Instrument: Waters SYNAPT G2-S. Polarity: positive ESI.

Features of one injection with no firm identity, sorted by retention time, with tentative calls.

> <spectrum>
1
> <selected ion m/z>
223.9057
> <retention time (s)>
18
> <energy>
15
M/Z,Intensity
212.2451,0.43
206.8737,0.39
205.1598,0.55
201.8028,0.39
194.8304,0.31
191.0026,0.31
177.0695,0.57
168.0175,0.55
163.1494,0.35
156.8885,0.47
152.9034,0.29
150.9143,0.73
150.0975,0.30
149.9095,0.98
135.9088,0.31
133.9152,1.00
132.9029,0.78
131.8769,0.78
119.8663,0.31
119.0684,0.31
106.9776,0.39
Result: Reads as inorganic or metal-containing ion. This scan alone may not settle the call. The spectrum may be mixed.

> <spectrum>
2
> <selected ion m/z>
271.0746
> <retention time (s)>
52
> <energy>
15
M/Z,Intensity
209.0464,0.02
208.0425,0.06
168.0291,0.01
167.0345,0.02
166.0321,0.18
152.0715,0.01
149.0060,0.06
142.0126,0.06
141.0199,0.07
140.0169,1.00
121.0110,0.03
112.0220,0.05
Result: Tentatively 3-(Cystein-S-yl)paracetamol, CC(=O)Nc1ccc(O)c(SCC(N)C(=O)O)c1 (C11H14N2O4S, [M+H]+). Likely class: Carboxylic acids and derivatives.
Peaks:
- m/z 112.0220 C5H6NS+
- m/z 140.0169 C6H6NOS+
- m/z 142.0126 C5H4NO4+
- m/z 149.0060 C8H5OS+
- m/z 166.0321 C8H8NOS+
- m/z 208.0425 C10H10NO2S+ loss of CH5NO2
Candidates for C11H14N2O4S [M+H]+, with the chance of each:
- 3-(Cystein-S-yl)paracetamol, CC(=O)Nc1ccc(O)c(SCC(N)C(=O)O)c1 0.51
- none of these 0.49

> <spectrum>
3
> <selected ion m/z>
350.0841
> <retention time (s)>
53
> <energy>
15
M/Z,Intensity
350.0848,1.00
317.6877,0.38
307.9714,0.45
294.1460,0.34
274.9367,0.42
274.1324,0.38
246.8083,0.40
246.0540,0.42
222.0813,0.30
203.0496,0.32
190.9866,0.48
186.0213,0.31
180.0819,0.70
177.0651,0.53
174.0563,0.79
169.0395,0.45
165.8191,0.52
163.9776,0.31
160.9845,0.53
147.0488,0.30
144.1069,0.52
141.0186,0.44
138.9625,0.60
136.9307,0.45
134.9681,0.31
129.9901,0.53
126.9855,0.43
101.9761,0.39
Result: Ion formula C14H17NNaO8+; adduct and structure open. This scan alone may not settle the call. Much of the strong signal is not assigned to this ion.

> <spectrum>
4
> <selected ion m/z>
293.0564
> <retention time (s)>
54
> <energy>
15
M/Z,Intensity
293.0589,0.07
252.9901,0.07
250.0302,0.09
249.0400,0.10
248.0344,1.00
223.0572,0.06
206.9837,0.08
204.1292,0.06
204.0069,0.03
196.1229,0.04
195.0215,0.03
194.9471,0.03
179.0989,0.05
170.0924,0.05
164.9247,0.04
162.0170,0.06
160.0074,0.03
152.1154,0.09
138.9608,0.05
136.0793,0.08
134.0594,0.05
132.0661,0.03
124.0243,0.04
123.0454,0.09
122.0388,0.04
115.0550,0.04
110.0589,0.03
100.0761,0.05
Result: [M+Na]+ of C11H14N2O4S, probably 3-(Cystein-S-yl)paracetamol, CC(=O)Nc1ccc(O)c(SCC(N)C(=O)O)c1. Likely class: Carboxylic acids and derivatives. This ion alone may not settle the call.
Peaks:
- m/z 100.0761 C5H10NO+
- m/z 123.0454 C7H7O2+
- m/z 134.0594 C8H8NO+
- m/z 162.0170 C6H5NNaO3+
- m/z 206.9837 C6H4N2NaO3S+ loss of C5H10O
- m/z 248.0344 C10H11NNaO3S+ loss of CH3NO
- m/z 293.0589 precursor

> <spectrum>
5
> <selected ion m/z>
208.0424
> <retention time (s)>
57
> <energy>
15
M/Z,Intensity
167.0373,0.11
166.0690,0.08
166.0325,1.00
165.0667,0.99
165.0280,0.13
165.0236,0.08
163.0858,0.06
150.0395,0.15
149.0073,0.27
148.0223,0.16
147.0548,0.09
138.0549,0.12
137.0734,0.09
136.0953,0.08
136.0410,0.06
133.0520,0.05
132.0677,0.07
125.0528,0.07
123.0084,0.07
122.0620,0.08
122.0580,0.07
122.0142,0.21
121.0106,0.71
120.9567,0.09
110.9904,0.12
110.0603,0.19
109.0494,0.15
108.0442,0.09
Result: Ion formula probably C10H10NO2S+.
Peaks:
- m/z 108.0442 C6H6NO+ loss of C4H4OS
- m/z 110.0603 C6H8NO+ loss of C4H2OS
- m/z 110.9904 C5H3OS+ loss of C5H7NO
- m/z 121.0106 C7H5S+ loss of C3H5NO2
- m/z 138.0549 C7H8NO2+ loss of C3H2S
- m/z 148.0223 C8H6NS+ loss of C2H4O2
- m/z 166.0325 C8H8NOS+ loss of C2H2O

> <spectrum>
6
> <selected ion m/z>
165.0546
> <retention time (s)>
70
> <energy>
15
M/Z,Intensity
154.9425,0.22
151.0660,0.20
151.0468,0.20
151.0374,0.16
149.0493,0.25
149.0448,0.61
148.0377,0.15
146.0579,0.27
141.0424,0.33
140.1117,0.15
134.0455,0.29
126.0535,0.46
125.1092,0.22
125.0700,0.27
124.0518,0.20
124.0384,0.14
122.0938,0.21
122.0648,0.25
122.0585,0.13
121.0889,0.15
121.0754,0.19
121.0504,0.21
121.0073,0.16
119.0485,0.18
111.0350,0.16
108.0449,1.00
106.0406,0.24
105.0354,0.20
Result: Ion formula probably C9H9O3+. This scan alone may not settle the call. Much of the strong signal is not assigned to this ion.

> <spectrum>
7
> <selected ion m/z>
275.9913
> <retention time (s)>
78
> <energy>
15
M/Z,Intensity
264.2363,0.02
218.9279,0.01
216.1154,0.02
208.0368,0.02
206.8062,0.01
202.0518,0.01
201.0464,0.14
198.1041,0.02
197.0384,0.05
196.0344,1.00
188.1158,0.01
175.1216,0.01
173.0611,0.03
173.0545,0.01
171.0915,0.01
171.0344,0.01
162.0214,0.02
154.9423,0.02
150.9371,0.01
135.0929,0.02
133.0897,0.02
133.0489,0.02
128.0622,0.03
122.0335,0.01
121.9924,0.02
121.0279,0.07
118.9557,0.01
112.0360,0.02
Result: Precursor loses SO3 to 196.0344. No formula scored well. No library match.

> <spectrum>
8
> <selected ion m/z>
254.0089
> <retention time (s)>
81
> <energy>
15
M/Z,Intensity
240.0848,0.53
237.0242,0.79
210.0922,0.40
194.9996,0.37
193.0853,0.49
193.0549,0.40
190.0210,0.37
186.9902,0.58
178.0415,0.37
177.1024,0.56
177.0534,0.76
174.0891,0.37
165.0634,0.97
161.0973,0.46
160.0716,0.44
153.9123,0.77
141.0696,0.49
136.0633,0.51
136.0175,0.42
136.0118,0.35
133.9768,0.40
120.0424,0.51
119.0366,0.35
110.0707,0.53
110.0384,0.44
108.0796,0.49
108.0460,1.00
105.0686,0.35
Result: Ion formula C8H9NNaO5S+; adduct and structure open. This ion alone may not settle the call. Much of the strong signal is not assigned to this ion.

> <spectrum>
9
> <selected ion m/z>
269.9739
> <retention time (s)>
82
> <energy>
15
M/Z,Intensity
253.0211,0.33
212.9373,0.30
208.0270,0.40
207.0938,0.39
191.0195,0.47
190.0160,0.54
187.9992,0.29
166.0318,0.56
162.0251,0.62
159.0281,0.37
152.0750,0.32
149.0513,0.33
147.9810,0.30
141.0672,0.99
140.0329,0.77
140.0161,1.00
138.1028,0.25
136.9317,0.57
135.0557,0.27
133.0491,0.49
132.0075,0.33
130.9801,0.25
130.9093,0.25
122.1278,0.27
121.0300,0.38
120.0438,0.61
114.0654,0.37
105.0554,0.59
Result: Precursor loses SO3 to 190.0160. No formula scored well. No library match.

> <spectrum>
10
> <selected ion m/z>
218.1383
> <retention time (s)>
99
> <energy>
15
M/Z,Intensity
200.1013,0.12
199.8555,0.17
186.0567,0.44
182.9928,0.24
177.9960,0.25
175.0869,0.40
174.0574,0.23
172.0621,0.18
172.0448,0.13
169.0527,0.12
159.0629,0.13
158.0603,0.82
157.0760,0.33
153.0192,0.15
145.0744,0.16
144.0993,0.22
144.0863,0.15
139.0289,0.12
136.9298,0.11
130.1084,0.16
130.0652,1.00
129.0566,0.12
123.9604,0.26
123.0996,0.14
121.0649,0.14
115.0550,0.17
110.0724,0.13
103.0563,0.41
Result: No formula scored well. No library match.

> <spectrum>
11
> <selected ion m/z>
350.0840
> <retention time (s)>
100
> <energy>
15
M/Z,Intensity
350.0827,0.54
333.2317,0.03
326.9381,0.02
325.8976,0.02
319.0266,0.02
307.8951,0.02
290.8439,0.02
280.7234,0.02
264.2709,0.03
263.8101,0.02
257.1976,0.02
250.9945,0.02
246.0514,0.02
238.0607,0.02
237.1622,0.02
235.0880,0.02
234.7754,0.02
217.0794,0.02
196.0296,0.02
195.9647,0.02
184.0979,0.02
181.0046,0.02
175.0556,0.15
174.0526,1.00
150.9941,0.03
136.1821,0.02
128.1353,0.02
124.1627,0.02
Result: Tentatively Acetaminophen glucuronide, CC(=O)Nc1ccc(OC2OC(C(=O)O)C(O)C(O)C2O)cc1 or a related isomer (C14H17NO8, [M+Na]+).
Peaks:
- m/z 174.0526 C8H9NNaO2+
- m/z 350.0827 precursor
Candidates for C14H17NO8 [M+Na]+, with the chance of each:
- Acetaminophen glucuronide, CC(=O)Nc1ccc(OC2OC(C(=O)O)C(O)C(O)C2O)cc1 0.61
- CC(=O)Nc1ccccc1OC1OC(C(=O)O)C(O)C(O)C1O 0.04
- CC(=O)Nc1cccc(OC2OC(C(=O)O)C(O)C(O)C2O)c1 (in silico) 0.03
- none of these 0.32

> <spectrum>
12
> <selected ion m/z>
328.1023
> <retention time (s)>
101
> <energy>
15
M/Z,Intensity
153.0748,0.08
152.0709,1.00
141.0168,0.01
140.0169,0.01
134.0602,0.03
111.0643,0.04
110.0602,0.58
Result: Tentatively CC(=O)Nc1ccccc1OC1OC(C(=O)O)C(O)C(O)C1O or a related isomer (C14H17NO8, [M+H]+). Likely class: Organooxygen compounds.
Peaks:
- m/z 110.0602 C6H8NO+
- m/z 152.0709 C8H10NO2+
Candidates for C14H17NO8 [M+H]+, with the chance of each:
- CC(=O)Nc1ccccc1OC1OC(C(=O)O)C(O)C(O)C1O 0.41
- Acetaminophen glucuronide, CC(=O)Nc1ccc(OC2OC(C(=O)O)C(O)C(O)C2O)cc1 0.11
- CC(=O)Nc1ccc(OC(=O)C2OC(O)C(O)C(O)C2O)cc1 0.04
- none of these 0.44

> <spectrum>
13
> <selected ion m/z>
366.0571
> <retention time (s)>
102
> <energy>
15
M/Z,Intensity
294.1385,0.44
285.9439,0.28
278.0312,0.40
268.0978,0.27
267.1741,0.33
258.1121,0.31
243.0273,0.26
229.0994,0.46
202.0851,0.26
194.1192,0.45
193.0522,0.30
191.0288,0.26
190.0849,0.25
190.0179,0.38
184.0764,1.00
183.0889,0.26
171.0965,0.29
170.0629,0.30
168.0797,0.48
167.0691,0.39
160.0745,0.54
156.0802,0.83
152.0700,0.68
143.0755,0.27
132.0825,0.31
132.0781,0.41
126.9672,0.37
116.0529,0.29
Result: Candidate ion formulas, none certain: C15H16N3O4S2+ 0.69. If right, neutral C15H15N3O4S2, [M+H]+. If C15H16N3O4S2+: main product ions: 278.0312 C13H12NO2S2+, 258.1121 C15H16NO3+, 243.0273 C9H11N2O2S2+, 229.0994 C13H13N2O2+, 202.0851 C12H12NO2+, 191.0288 C9H7N2OS+, 190.0849 C11H12NO2+, 190.0179 C6H8NO4S+, 170.0629 C8H12NOS+, 160.0745 C10H10NO+, 156.0802 C11H10N+, 152.0700 C8H10NO2+, 126.9672 C5H3S2+, 116.0529 C5H10NS+. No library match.

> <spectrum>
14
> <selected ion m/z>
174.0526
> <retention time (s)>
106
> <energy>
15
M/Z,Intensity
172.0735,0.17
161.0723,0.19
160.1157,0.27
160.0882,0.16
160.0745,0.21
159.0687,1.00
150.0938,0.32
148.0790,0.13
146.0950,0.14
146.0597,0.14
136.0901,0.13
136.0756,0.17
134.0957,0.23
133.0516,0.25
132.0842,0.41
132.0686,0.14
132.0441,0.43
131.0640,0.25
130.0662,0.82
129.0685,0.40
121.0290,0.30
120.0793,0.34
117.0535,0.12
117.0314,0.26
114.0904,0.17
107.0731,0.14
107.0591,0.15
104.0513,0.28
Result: Ion formula C8H9NNaO2+; adduct and structure open. This ion alone may not settle the call. Much of the strong signal is not assigned to this ion.

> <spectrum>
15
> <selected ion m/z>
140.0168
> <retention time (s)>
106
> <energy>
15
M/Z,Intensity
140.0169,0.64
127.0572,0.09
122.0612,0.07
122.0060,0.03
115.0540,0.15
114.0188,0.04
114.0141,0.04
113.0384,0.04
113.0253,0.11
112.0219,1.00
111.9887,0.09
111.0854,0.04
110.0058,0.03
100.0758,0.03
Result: Ion formula probably C6H6NOS+. This ion alone may not settle the call.
Peaks:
- m/z 112.0219 C5H6NS+ loss of CO
- m/z 140.0169 precursor

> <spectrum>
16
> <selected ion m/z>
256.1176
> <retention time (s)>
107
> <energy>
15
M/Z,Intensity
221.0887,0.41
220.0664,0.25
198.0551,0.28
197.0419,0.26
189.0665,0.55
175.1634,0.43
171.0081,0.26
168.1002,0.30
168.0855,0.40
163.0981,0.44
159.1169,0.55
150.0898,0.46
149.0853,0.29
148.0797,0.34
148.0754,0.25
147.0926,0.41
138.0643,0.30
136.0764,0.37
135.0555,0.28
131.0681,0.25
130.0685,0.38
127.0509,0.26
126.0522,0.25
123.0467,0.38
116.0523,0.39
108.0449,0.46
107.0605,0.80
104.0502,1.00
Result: Low-mass fragments fit 104.0502 C7H6N+. No formula scored well. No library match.

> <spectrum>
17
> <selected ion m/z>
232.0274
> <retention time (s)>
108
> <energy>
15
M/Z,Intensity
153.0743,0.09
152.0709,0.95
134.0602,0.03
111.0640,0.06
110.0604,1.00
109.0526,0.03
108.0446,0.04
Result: [M+H]+ of C8H9NO5S, probably Paracetamol sulfate, CC(=O)Nc1ccc(OS(=O)(=O)O)cc1. Likely class: Organic sulfuric acids and derivatives.
Peaks:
- m/z 108.0446 C6H6NO+
- m/z 110.0604 C6H8NO+
- m/z 152.0709 C8H10NO2+ from *Oc1ccc(NC(C)=O)cc1
Candidates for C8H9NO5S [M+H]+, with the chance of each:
- Paracetamol sulfate, CC(=O)Nc1ccc(OS(=O)(=O)O)cc1 0.76
- none of these 0.24

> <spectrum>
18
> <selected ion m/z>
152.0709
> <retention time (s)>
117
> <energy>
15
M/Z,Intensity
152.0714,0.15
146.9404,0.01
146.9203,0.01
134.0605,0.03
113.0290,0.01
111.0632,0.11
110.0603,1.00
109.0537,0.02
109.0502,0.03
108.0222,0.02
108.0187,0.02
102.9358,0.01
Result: Tentatively Acetaminophen, CC(=O)Nc1ccc(O)cc1 (C8H9NO2, [M+H]+).
Peaks:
- m/z 110.0603 C6H8NO+ loss of C2H2O
- m/z 152.0714 precursor
Candidates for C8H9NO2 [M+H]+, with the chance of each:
- Acetaminophen, CC(=O)Nc1ccc(O)cc1 0.55
- none of these 0.45

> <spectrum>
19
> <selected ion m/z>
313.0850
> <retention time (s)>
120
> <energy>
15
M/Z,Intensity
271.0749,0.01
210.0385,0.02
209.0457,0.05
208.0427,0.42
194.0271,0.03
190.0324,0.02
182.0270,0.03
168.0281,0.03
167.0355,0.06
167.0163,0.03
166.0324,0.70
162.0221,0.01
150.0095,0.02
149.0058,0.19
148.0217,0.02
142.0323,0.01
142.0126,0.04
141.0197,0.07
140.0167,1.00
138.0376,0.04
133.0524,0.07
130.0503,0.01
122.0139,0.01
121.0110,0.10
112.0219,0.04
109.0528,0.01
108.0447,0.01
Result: [M+H]+ of C13H16N2O5S, probably Acetaminophen mercapturate, CC(=O)Nc1ccc(O)c(SCC(NC(C)=O)C(=O)O)c1. Likely class: Carboxylic acids and derivatives.
Peaks:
- m/z 112.0219 C5H6NS+
- m/z 121.0110 C7H5S+
- m/z 138.0376 C7H8NS+
- m/z 140.0167 C6H6NOS+
- m/z 142.0126 C5H4NO4+
- m/z 149.0058 C8H5OS+
- m/z 166.0324 C8H8NOS+
- m/z 208.0427 C10H10NO2S+
Candidates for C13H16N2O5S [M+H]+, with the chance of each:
- Acetaminophen mercapturate, CC(=O)Nc1ccc(O)c(SCC(NC(C)=O)C(=O)O)c1 0.79
- none of these 0.21
